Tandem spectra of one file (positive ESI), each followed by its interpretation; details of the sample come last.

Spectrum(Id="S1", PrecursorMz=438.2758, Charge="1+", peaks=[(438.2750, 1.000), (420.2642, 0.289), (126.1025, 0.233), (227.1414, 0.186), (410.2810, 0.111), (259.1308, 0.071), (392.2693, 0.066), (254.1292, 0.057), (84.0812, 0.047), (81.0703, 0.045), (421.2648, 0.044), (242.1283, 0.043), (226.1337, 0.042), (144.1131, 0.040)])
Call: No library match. Formula: undetermined. Low-mass fragments fit 144.1131 C6H14N3O+, 84.0812 C5H10N+, 81.0703 C6H9+. Commonly read as 84.0812 (lysine or pipecolate immonium), though other structures fit. Retention 4.2 min.

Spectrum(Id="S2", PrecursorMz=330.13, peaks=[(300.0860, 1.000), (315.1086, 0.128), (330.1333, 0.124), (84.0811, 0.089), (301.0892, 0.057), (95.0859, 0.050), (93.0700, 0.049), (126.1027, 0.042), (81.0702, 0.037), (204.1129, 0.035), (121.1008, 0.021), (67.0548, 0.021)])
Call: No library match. Formula: undetermined. Low-mass fragments fit 95.0859 C7H11+, 84.0811 C5H10N+. Retention 4.2 min.

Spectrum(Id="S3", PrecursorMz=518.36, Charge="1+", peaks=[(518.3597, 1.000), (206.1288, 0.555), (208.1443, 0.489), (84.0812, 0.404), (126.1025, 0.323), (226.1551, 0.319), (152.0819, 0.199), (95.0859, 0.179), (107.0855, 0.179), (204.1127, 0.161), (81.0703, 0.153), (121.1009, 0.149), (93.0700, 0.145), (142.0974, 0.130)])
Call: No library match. Formula: undetermined. Low-mass fragments fit 152.0819 C7H10N3O+, 142.0974 C6H12N3O+, 121.1009 C9H13+, 107.0855 C8H11+, 95.0859 C7H11+, 93.0700 C7H9+, 84.0812 C5H10N+, 81.0703 C6H9+. Commonly read as 84.0812 (lysine or pipecolate immonium), though other structures fit. Retention 4.2 min.

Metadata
Organism or sample type: Euphorbiaceae
Acquired on: Q-Exactive Plus
Preparation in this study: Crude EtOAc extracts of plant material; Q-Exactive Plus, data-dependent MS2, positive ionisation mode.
Sample: extract: ethyl acetate; setting: New Caledonia; material: plant crude extract; method: Q-Exactive Plus, ddMS2, positive mode
Dataset: New Caledonian Euphorbiaceae part1
